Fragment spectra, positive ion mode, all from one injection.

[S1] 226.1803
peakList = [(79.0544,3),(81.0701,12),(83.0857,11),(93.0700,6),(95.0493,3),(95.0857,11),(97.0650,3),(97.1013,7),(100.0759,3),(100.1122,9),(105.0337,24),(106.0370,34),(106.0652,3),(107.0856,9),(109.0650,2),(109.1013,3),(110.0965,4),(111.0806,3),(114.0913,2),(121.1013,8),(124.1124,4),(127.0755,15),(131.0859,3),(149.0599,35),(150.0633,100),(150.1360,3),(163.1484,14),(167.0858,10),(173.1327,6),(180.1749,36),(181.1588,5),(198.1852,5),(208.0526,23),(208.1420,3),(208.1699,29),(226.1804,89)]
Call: The ion is C13H24NO2+. A better scan would help confirm this. RT 451 s.

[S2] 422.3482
peakList = [(81.0702,3),(85.1014,3),(95.0856,3),(107.0856,2),(109.1013,2),(113.0961,3),(121.1013,3),(139.1119,2),(147.1169,2),(165.1277,4),(184.2062,100,"C12H26N+"),(189.1124,2),(228.2324,3),(277.2167,17),(295.2274,8),(351.2534,3),(369.2641,6),(387.1736,3),(387.2734,5),(405.1891,3),(422.3481,88,"C22H48NO6+ (precursor)")]
Call: [M+H]+ of C22H47NO6; a weak lead is CCCCCCCCCCNCCOCCOCCOCCOCCOCCO or something close to it. (p = 0.51). RT 466 s.
Ranked candidates for C22H47NO6 [M+H]+: 34% CCCCCCCCCCNCCOCCOCCOCCOCCOCCO; 66% something else

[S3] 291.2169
peakList = [(81.0701,54,"C6H9+"),(93.0700,51,"C7H9+ (loss of C8H22O5)"),(95.0857,24,"C7H11+ (loss of C8H20O5)"),(97.0650,22,"C6H9O+ (loss of C9H22O4)"),(99.0441,16,"C5H7O2+ (loss of C10H24O3)"),(99.0806,41,"C6H11O+ (loss of C9H20O4)"),(105.0701,26,"C8H9+ (loss of C7H22O5)"),(107.0857,38,"C8H11+ (loss of C7H20O5)"),(109.1012,17,"C8H13+ (loss of C7H18O5)"),(115.0755,61,"C6H11O2+ (loss of C9H20O3)"),(117.0912,16,"C6H13O2+ (loss of C9H18O3)"),(119.0858,22,"C9H11+ (loss of C6H20O5)"),(121.1013,19,"C9H13+ (loss of C6H18O5)"),(123.0806,24,"C8H11O+ (loss of C7H20O4)"),(133.1013,19,"C10H13+ (loss of C5H18O5)"),(135.0806,21,"C9H11O+ (loss of C6H20O4)"),(145.1013,24,"C11H13+ (loss of C4H18O5)"),(151.0756,52,"C9H11O2+ (loss of C6H20O3)"),(153.0912,79,"C9H13O2+ (loss of C6H18O3)"),(157.1022,22,"C12H13+ (loss of C3H18O5)"),(157.1225,82,"C9H17O2+ (loss of C6H14O3)"),(159.1171,18,"C12H15+ (loss of C3H16O5)"),(171.0807,29),(171.1170,23),(175.1120,16,"C12H15O+ (loss of C3H16O4)"),(185.1328,19),(189.0911,16),(199.1484,28),(213.1272,17),(217.1590,34),(227.1435,63),(231.1370,17),(245.1540,100),(255.1385,29),(273.1492,76),(273.1852,42)]
Call: Best ion formula, uncertain: C15H31O5+. A better scan would help confirm this. (p = 0.74). RT 452 s.

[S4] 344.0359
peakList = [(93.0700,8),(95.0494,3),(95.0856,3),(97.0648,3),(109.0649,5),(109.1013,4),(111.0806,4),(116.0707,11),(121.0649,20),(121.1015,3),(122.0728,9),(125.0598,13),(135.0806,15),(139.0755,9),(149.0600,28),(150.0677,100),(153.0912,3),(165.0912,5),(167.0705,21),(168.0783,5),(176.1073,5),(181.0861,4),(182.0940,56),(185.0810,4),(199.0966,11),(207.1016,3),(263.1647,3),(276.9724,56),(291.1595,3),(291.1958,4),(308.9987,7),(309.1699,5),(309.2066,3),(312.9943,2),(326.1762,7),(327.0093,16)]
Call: Precursor loses NH3 to 327.0093. By mass alone: 135.0806 C9H11O+, 125.0598 C7H9O2+, 121.0649 C8H9O+, 116.0707 C5H10NO2+, 109.0649 C7H9O+, 93.0700 C7H9+. Ranked ion formulas (unconfirmed): C14H15ClNO5S+ (score 0.37, explains 94%). RT 466 s.

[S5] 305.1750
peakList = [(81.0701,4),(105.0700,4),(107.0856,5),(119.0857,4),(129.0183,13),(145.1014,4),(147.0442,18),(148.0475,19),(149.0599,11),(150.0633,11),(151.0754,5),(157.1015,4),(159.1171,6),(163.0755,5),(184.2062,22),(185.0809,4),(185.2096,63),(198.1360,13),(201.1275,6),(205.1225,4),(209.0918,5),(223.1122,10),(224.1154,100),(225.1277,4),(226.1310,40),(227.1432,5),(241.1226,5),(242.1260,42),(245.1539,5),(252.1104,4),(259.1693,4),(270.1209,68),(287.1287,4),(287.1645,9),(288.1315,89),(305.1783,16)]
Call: The ion is C18H25O4+. A better scan would help confirm this. Some main peaks are unassigned, so the spectrum may be mixed. RT 451 s.

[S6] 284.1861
peakList = [(83.0494,7,"C5H7O+"),(93.0700,11,"C7H9+ (loss of C8H17NO4)"),(95.0492,9,"C6H7O+ (loss of C9H19NO3)"),(95.0855,13,"C7H11+ (loss of C8H15NO4)"),(97.0648,10,"C6H9O+ (loss of C9H17NO3)"),(99.0443,12,"C5H7O2+ (loss of C10H19NO2)"),(105.0337,23,"C7H5O+ (loss of C8H21NO3)"),(105.0702,8,"C8H9+ (loss of C7H17NO4)"),(107.0856,11,"C8H11+ (loss of C7H15NO4)"),(109.0651,8,"C7H9O+ (loss of C8H17NO3)"),(109.1014,9,"C8H13+ (loss of C7H13NO4)"),(113.0601,8,"C6H9O2+ (loss of C9H17NO2)"),(119.0605,9),(119.0856,11,"C9H11+ (loss of C6H15NO4)"),(121.1013,17,"C9H13+ (loss of C6H13NO4)"),(123.0810,10,"C8H11O+ (loss of C7H15NO3)"),(133.1014,12,"C10H13+ (loss of C5H13NO4)"),(147.1172,8,"C11H15+ (loss of C4H11NO4)"),(149.0964,8,"C10H13O+ (loss of C5H13NO3)"),(155.1070,9,"C9H15O2+ (loss of C6H11NO2)"),(161.1326,11,"C12H17+ (loss of C3H9NO4)"),(163.0756,100),(165.0915,8,"C10H13O2+ (loss of C5H13NO2)"),(189.1273,19,"C13H17O+ (loss of C2H9NO3)"),(202.1440,11,"C10H20NO3+ (loss of C5H6O)"),(203.1433,23,"C14H19O+ (loss of CH7NO3)"),(207.1021,7,"C12H15O3+ (loss of C3H11NO)"),(207.1380,17,"C13H19O2+ (loss of C2H7NO2)"),(221.1539,34,"C14H21O2+ (loss of CH5NO2)"),(231.1383,34,"C15H19O2+ (loss of 2 H2O + NH3)"),(239.1274,9,"C13H19O4+ (loss of C2H7N)"),(248.1362,10),(249.1122,7),(249.1490,65,"C15H21O3+ (loss of H2O + NH3)"),(267.1244,11),(267.1595,70,"C15H23O4+ (loss of NH3)")]
Call: Ion C15H26NO4+, likely [M+NH4]+ of C15H22O4; structure open. (p = 0.96). RT 460 s.

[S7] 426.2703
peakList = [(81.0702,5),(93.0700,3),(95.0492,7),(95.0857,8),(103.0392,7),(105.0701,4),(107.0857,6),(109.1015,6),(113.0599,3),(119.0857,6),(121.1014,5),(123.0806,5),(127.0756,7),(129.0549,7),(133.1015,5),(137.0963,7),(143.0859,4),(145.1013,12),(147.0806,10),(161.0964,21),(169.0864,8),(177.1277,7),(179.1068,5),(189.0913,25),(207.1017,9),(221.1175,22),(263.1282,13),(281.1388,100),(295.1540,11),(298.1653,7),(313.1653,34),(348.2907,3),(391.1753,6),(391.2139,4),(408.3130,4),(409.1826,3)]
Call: By mass alone: 169.0864 C9H13O3+, 145.1013 C11H13+, 137.0963 C9H13O+, 133.1015 C10H13+, 129.0549 C6H9O3+, 127.0756 C7H11O2+, 123.0806 C8H11O+, 119.0857 C9H11+, 109.1015 C8H13+, 107.0857 C8H11+, 103.0392 C4H7O3+, 95.0857 C7H11+, 95.0492 C6H7O+, 81.0702 C6H9+. Ranked ion formulas (unconfirmed): C19H40NO9+ (score 0.25, explains 78%). RT 465 s.

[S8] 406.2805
peakList = [(81.0702,8,"C6H9+"),(93.0702,8,"C7H9+"),(95.0856,13,"C7H11+"),(99.0806,19,"C6H11O+"),(103.0390,10,"C4H7O3+"),(107.0856,10,"C8H11+"),(109.1013,29,"C8H13+"),(111.0442,21,"C6H7O2+"),(115.0755,17,"C6H11O2+"),(119.0856,8,"C9H11+"),(125.0962,29,"C8H13O+"),(137.0963,23,"C9H13O+"),(145.1015,9,"C11H13+"),(153.0912,100,"C9H13O2+"),(155.0715,8),(155.1069,42,"C9H15O2+"),(157.1014,8,"C12H13+"),(171.1019,42,"C9H15O3+"),(171.1169,8,"C13H15+"),(173.1175,10,"C9H17O3+"),(183.1165,8,"C14H15+"),(185.1329,9,"C14H17+"),(189.1125,13,"C9H17O4+"),(195.1174,11,"C15H15+"),(209.1333,7,"C16H17+ (loss of C4H23NO7)"),(213.1284,8,"C15H17O+ (loss of C5H23NO6)"),(242.2117,9,"C14H28NO2+ (loss of C6H12O5)"),(255.1383,11),(273.1487,20),(325.1736,8),(343.2157,54),(353.1754,12),(353.2131,8),(371.1864,27),(389.2003,30),(406.2811,16,"C20H40NO7+ (precursor)")]
Call: Ion C20H40NO7+, likely [M+NH4]+ of C20H36O7; structure open. (p = 0.80). RT 460 s.

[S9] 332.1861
peakList = [(81.0702,8,"C6H9+"),(85.0652,5,"C5H9O+"),(93.0699,7,"C7H9+"),(95.0492,6,"C6H7O+"),(95.0857,7,"C7H11+"),(99.0442,5,"C5H7O2+"),(106.0865,10,"C4H12NO2+"),(107.0859,7,"C8H11+"),(109.0652,6,"C7H9O+"),(109.1013,8,"C8H13+"),(119.0858,7,"C9H11+"),(121.1017,6,"C9H13+"),(123.0807,8,"C8H11O+"),(131.0858,6,"C10H11+"),(135.0807,5,"C9H11O+ (loss of C10H15NO3)"),(143.0706,5,"C7H11O3+ (loss of C12H15NO)"),(145.1018,5,"C11H13+ (loss of C8H13NO4)"),(147.0441,6,"C9H7O2+ (loss of C10H19NO2)"),(149.0601,7,"C9H9O2+ (loss of C10H17NO2)"),(153.0912,6,"C9H13O2+ (loss of C10H13NO2)"),(159.1171,6,"C12H15+ (loss of C7H11NO4)"),(162.1126,9,"C7H16NO3+ (loss of C12H10O)"),(219.1386,5,"C14H19O2+ (loss of C5H7NO2)"),(223.1141,11),(237.1494,4,"C14H21O3+ (loss of C5H5NO)"),(241.1236,9,"C16H17O2+ (loss of C3H9NO2)"),(265.1439,5,"C15H21O4+ (loss of C4H5N)"),(269.1178,10,"C17H17O3+ (loss of C2H9NO)"),(286.1864,5),(287.1286,15,"C17H19O4+ (loss of C2H7N)"),(297.1704,8),(314.1497,15),(314.1880,10),(314.2694,5),(315.1542,6),(332.1873,100,"C19H26NO4+ (precursor)")]
Call: The ion is C19H26NO4+. (p = 1.00). RT 463 s.

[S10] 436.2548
peakList = [(81.0701,6,"C6H9+"),(83.0858,29,"C6H11+"),(93.0701,6,"C7H9+"),(95.0494,4,"C6H7O+"),(95.0856,6,"C7H11+"),(97.1013,20,"C7H13+"),(101.0600,11,"C5H9O2+"),(107.0857,11,"C8H11+"),(111.0442,18,"C6H7O2+"),(111.0806,23,"C7H11O+"),(123.0806,5,"C8H11O+"),(125.0963,35,"C8H13O+"),(129.0548,22,"C6H9O3+"),(129.0911,5,"C7H13O2+"),(133.1013,6,"C10H13+"),(135.0806,7,"C9H11O+"),(139.0756,6,"C8H11O2+"),(147.0654,23,"C6H11O4+"),(157.0858,15,"C8H13O3+"),(171.1014,13,"C9H15O3+"),(175.0970,35,"C8H15O4+"),(183.1010,5,"C10H15O3+"),(189.1125,32,"C9H17O4+"),(201.1124,42,"C10H17O4+"),(213.1123,71,"C11H17O4+"),(227.1281,91,"C12H19O4+"),(231.1228,31,"C11H19O5+"),(245.1385,34,"C12H21O5+ (loss of C8H17NO4)"),(329.1587,5),(337.1809,5),(355.1922,7),(373.2036,7),(383.2110,27),(401.2190,100),(419.1695,6),(419.2143,10)]
Call: The ion is C20H38NO9+. Likely class: Glycerolipids. (p = 1.00). RT 454 s.

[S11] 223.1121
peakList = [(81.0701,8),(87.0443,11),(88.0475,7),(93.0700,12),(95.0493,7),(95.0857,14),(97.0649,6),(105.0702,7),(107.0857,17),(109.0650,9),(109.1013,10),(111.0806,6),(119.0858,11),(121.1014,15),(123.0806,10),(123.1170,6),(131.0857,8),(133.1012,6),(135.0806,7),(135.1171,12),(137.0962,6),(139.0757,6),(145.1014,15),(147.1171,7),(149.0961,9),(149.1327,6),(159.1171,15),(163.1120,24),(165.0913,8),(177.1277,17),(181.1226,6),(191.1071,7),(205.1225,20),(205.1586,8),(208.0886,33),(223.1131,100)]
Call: The ion is C16H15O+. RT 456 s.

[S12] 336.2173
peakList = [(81.0702,11,"C6H9+"),(89.0598,15),(95.0857,12,"C7H11+"),(105.0701,8,"C8H9+"),(107.0856,12,"C8H11+"),(109.0651,8,"C7H9O+"),(109.1012,8,"C8H13+"),(119.0857,8,"C9H11+"),(133.1013,8,"C10H13+"),(145.1013,8,"C11H13+ (loss of C8H17NO4)"),(147.0441,11,"C9H7O2+ (loss of C10H23NO2)"),(151.0965,10,"C6H15O4+ (loss of C13H15N)"),(157.1015,8,"C12H13+ (loss of C7H17NO4)"),(159.1172,9,"C12H15+ (loss of C7H15NO4)"),(171.1169,8,"C13H15+ (loss of C6H15NO4)"),(173.0965,8,"C12H13O+ (loss of C7H17NO3)"),(223.1125,25,"C16H15O+ (loss of C3H15NO3)"),(241.1228,13,"C16H17O2+ (loss of C3H13NO2)"),(245.1545,14,"C16H21O2+ (loss of C3H9NO2)"),(255.1391,12,"C17H19O2+ (loss of C2H11NO2)"),(255.1741,9,"C18H23O+ (loss of CH7NO3)"),(259.1697,13,"C17H23O2+ (loss of C2H7NO2)"),(273.1488,22,"C17H21O3+ (loss of C2H9NO)"),(273.1847,9,"C18H25O2+ (loss of CH5NO2)"),(283.1332,12),(283.1693,16,"C19H23O2+ (loss of 2 H2O + NH3)"),(287.1293,12),(291.1594,12,"C17H23O4+ (loss of C2H7N)"),(300.2040,9),(301.1439,32),(301.1801,36,"C19H25O3+ (loss of H2O + NH3)"),(318.1746,13),(318.2112,15),(319.1544,50),(319.1913,27,"C19H27O4+ (loss of NH3)"),(336.2182,100,"C19H30NO4+ (precursor)")]
Call: Ion C19H30NO4+, likely [M+NH4]+ of C19H26O4; structure open. A better scan would help confirm this. (p = 0.84). RT 463 s.

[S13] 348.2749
peakList = [(81.0702,4),(93.0701,3),(95.0857,3),(107.0858,3),(109.1014,7,"C8H13+"),(119.0859,2),(125.0963,3),(133.1014,2),(155.1069,10,"C9H15O2+ (loss of C9H23NO3)"),(173.1177,14,"C9H17O3+ (loss of C9H21NO2)"),(184.2063,100,"C12H26N+ (loss of C6H12O5)"),(189.1122,2),(277.2169,4,"C18H29O2+ (loss of H9NO3)"),(285.1490,2),(290.2697,2),(313.1444,2),(313.1805,3),(330.1756,2),(331.1546,4),(331.1912,2),(348.2752,93,"C18H38NO5+ (precursor)")]
Call: Best ion formula, uncertain: C18H38NO5+. (p = 0.85). RT 463 s.

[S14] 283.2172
peakList = [(81.0702,1,"C6H9+"),(83.0857,1,"C6H11+"),(85.0649,1),(93.0701,1,"C7H9+ (loss of C12H18N2)"),(95.0857,1,"C7H11+ (loss of C12H16N2)"),(105.0700,1,"C8H9+ (loss of C11H18N2)"),(107.0858,1,"C8H11+ (loss of C11H16N2)"),(109.0649,1),(109.1014,1,"C8H13+ (loss of C11H14N2)"),(111.0805,1),(119.0606,20,"C7H7N2+ (loss of C12H20)"),(119.0852,1,"C9H11+ (loss of C10H16N2)"),(121.1012,1,"C9H13+ (loss of C10H14N2)"),(123.0806,1),(133.1013,1),(137.0962,1),(145.1013,1,"C11H13+ (loss of C8H14N2)"),(149.0962,1),(151.0756,1),(159.1169,1,"C12H15+ (loss of C7H12N2)"),(163.0756,1),(163.1121,1),(177.1275,1),(179.1071,1),(187.1120,1),(191.1072,1),(201.1391,21,"C13H17N2+ (loss of C6H10)"),(205.1227,2),(219.1389,1),(233.1183,1),(247.1321,1),(247.1702,1),(251.1279,1),(265.1421,1),(265.1772,1),(283.2173,100,"C19H27N2+ (precursor)")]
Call: Ion C19H27N2+, likely [M+H]+ of C19H26N2; structure open. (p = 0.87). RT 452 s.

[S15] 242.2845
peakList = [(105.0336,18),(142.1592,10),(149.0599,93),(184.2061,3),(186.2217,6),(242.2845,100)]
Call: The ion is C16H36N+. Some main peaks are unassigned, so the spectrum may be mixed. RT 457 s.

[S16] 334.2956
peakList = [(81.0701,2),(93.0701,3),(95.0856,3),(105.0701,3),(107.0858,3),(121.0649,4),(123.0807,2),(184.2063,99,"C12H26N+ (loss of C6H14O4)"),(186.0764,6),(197.1330,3),(215.1436,4),(225.1286,3),(242.1396,3),(243.1384,11),(261.1482,2),(271.1333,4),(271.1695,2),(289.1439,8),(299.1286,2),(299.1656,4),(316.1594,2),(316.1933,7),(317.1391,3),(317.1755,5),(334.2959,100,"C18H40NO4+ (precursor)")]
Call: Best ion formula, uncertain: C18H40NO4+. The call may need more than this one scan. (p = 0.62). RT 460 s.

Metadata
Source given for the study: environmental samples
Acquired on: Q Exactive
Study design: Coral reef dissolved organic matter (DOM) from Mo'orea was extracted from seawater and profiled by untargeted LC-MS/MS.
Setting: coral reef, Mo'orea
Material: seawater DOM (PPL extract)
Method: Q Exactive LC-MS/MS, PPL extract
Study: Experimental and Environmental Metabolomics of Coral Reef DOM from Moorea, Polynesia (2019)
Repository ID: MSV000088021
